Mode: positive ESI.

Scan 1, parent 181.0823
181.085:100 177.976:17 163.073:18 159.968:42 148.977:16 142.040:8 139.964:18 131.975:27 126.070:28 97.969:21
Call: Tentative composition C8H14NaO3+. Another ion of the same compound would help confirm this. Much of the strong signal is not assigned to this ion. RT = 1.1 min

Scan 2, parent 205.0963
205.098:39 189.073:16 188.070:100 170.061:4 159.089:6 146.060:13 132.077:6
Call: Likely Tryptophan, NC(Cc1c[nH]c2ccccc12)C(=O)O (C11H12N2O2, [M+H]+). Likely class: Indoles and derivatives. A better scan would help confirm this. (p = 0.72). RT = 1.2 min.
Assigned peaks: 146.060 C9H8NO+; 170.061 C11H8NO+; 188.070 C11H10NO2+; 205.098 precursor
Chance of each structure for C11H12N2O2 [M+H]+: Tryptophan, NC(Cc1c[nH]c2ccccc12)C(=O)O 0.72; not listed 0.28

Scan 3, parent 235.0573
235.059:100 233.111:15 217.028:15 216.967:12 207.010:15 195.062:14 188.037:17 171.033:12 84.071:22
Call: Tentative composition C10H12NaO5+. RT = 1.3 min

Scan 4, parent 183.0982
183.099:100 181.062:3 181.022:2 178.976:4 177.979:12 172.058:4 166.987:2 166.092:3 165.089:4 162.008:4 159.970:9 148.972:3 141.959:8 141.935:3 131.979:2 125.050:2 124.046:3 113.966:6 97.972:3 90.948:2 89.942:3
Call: Reads as inorganic or metal-containing ion. A better scan would help confirm this. (p = 0.72). RT = 1.3 min

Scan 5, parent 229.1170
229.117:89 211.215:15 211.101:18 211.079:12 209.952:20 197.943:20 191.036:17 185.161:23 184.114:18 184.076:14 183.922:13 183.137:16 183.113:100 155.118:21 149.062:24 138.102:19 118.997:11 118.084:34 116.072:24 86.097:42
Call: The ion is C10H17N2O4+. A better scan would help confirm this. RT = 1.4 min

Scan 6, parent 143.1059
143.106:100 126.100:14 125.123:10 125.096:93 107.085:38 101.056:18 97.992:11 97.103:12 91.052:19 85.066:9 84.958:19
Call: Ion C8H15O2+, likely [M+H]+ of C8H14O2; structure open. A better scan would help confirm this. (p = 0.73). RT = 1.4 min.
Assigned peaks: 85.066 C5H9O+; 107.085 C8H11+; 125.096 C8H13O+; 143.106 precursor
Chance of each structure for C8H14O2 [M+H]+: 3-Hexenyl acetate, CCC=CCCOC(C)=O 0.30; CCCC1CCCC(=O)O1 0.10; not listed 0.60

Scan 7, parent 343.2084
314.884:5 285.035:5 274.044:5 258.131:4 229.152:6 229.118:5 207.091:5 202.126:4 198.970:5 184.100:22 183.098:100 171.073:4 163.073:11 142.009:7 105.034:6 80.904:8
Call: The ion is C16H32NaO6+. A better scan would help confirm this. (p = 0.92). RT = 1.4 min.
Assigned peaks: 105.034 C7H5O+; 183.098 C8H16NaO3+

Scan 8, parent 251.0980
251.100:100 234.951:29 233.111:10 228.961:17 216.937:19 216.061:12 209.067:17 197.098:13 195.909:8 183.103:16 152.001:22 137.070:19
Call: The ion is C10H16N2NaO4+. Another ion of the same compound would help confirm this. RT = 1.4 min

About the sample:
Source: Homo sapiens
Mass spectrometer: maXis
Run details: time: Week 5; method: reverse phase C18, positive ESI, Maxis Impact II; clinical group: healthy; material: skin swab, armpit
Study: Lululemon clothes study
